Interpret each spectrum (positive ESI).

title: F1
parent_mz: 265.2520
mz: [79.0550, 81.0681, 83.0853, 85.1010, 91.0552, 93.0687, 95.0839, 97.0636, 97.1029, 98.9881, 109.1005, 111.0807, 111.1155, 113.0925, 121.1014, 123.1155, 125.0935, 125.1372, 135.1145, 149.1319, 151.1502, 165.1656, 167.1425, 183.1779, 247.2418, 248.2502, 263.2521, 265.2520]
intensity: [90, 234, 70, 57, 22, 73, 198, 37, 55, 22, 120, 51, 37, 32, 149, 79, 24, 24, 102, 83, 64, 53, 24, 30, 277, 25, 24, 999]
Ion formula C18H33O+; adduct and structure open. A better scan would help confirm this. Elutes at 6.9 min.

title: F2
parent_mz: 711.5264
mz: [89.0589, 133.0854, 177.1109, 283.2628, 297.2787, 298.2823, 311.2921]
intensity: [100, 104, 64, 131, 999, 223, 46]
Low-mass fragments fit 133.0854 C6H13O3+, 89.0589 C4H9O2+. No confident formula. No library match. Elutes at 6.9 min.

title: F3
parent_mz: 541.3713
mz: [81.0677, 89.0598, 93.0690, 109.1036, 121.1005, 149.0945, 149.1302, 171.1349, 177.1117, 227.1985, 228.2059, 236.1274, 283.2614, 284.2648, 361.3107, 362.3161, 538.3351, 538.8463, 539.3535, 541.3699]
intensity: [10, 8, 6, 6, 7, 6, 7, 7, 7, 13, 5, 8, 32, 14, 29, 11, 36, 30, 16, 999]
Tentative composition C28H54NaO8+. A better scan would help confirm this. Elutes at 6.9 min.

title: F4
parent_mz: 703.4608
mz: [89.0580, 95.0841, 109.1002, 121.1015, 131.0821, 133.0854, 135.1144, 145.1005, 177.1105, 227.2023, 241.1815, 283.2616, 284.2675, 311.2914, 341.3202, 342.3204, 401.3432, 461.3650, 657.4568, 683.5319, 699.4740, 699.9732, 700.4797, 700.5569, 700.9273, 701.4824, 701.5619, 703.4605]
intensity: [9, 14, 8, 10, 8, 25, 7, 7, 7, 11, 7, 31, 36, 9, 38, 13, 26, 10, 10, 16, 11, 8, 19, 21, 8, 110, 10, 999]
Low-mass fragments fit 145.1005 C11H13+, 133.0854 C6H13O3+, 109.1002 C8H13+. Possible markers: 133.0854 (polyethylene glycol unit). No confident formula. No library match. Elutes at 6.9 min.

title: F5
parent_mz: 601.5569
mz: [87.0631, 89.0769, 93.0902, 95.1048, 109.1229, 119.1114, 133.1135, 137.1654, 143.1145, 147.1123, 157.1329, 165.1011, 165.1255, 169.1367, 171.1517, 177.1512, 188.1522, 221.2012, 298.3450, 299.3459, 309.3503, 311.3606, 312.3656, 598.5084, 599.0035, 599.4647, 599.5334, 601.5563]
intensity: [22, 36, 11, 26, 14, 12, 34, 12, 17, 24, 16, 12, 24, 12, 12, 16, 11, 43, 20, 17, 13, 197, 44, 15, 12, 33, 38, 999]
Low-mass fragments fit 165.1011 C9H13N2O+, 157.1329 C8H17N2O+, 147.1123 C6H15N2O2+. No confident formula. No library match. Elutes at 7.0 min.

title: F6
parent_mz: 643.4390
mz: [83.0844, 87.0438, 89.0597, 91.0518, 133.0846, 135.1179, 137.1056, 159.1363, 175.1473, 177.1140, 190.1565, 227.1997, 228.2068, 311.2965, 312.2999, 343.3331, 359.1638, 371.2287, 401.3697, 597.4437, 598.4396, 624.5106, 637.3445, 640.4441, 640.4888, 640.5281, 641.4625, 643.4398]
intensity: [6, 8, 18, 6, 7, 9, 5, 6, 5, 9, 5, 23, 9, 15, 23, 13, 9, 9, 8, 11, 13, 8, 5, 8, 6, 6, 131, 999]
Low-mass fragments fit 133.0846 C6H13O3+, 87.0438 C4H7O2+. No confident formula. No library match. Elutes at 7.6 min.

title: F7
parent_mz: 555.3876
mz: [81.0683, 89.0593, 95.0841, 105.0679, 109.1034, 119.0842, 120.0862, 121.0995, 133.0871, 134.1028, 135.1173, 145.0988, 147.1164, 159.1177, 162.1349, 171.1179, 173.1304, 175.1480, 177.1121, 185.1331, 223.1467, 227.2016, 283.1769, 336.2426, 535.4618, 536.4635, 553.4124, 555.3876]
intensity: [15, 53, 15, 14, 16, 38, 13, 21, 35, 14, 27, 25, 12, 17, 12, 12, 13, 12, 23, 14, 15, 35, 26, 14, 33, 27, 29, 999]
Low-mass fragments fit 89.0593 C4H9O2+. Possible markers: 89.0593 (polyethylene glycol unit). No confident formula. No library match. Elutes at 7.7 min.

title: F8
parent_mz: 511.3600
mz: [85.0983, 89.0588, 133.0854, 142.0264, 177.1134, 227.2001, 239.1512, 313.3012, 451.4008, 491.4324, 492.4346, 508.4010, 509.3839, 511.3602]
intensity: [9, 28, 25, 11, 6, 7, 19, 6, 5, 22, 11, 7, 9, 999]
Low-mass fragments fit 133.0854 C6H13O3+, 89.0588 C4H9O2+. Possible markers: 133.0854 (polyethylene glycol unit), 89.0588 (polyethylene glycol unit). No confident formula. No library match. Elutes at 7.8 min.

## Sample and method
Sample origin: Homo sapiens
MS platform: maXis
Study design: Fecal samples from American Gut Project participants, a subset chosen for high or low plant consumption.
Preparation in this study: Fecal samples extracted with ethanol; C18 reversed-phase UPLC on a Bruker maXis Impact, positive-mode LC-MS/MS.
Sample: extract: ethanol; material: feces; method: C18 RP-UPLC, Bruker maXis Impact, positive mode
Study: AGP high/low plant consumption subset
